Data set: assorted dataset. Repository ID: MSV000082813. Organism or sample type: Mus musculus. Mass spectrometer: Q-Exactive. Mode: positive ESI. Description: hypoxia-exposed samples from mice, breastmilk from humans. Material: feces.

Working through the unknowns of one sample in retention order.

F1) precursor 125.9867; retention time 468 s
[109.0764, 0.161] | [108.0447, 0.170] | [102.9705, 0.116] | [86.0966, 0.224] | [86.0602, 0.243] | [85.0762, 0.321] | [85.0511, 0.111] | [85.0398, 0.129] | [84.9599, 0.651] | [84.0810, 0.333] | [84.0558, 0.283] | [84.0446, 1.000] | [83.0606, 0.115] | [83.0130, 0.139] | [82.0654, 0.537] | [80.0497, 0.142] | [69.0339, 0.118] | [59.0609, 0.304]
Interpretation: Unassigned.

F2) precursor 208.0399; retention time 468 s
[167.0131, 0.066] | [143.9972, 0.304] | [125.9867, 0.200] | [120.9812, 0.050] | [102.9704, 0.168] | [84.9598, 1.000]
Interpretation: Reads as calcium adduct ion (CaC7H10N3O2+). (p = 0.80)

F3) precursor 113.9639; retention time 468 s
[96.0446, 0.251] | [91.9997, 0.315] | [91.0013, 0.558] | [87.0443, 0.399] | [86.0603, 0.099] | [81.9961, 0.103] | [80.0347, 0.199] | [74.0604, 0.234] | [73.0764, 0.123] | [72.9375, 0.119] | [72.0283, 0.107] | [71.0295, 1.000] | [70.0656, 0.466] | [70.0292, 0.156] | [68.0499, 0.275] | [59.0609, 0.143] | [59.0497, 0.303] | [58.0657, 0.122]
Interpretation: No confident match or formula.

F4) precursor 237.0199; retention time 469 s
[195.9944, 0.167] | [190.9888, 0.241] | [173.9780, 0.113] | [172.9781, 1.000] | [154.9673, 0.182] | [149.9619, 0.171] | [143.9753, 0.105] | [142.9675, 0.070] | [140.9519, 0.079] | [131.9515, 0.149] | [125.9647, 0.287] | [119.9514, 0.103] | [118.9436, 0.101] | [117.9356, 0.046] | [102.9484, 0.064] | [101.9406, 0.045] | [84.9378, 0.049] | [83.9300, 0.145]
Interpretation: Reads as inorganic or metal-containing ion. (p = 0.80)

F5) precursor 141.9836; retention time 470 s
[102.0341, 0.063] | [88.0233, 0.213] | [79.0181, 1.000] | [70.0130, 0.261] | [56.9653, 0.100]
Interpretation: By mass alone: 79.0181 C5H3O+.

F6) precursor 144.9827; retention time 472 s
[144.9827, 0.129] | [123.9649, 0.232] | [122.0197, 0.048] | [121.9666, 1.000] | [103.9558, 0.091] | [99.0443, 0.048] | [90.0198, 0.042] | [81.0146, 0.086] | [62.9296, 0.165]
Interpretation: Reads as inorganic or metal-containing ion. (p = 0.80)

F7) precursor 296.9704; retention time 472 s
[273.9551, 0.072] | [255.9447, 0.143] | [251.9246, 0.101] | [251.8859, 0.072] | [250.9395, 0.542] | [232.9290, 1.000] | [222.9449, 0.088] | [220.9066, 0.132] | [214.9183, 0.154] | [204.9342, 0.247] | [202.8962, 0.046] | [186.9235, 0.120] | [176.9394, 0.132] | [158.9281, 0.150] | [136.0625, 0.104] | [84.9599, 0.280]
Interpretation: Reads as inorganic or metal-containing ion. (p = 0.80)

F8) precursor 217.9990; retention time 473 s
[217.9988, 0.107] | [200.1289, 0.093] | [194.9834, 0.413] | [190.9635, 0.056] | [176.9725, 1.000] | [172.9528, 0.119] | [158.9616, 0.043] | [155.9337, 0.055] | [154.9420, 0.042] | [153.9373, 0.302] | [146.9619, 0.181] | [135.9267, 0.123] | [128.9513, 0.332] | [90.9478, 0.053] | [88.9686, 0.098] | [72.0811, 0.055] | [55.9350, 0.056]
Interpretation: Reads as inorganic or metal-containing ion. (p = 0.80)
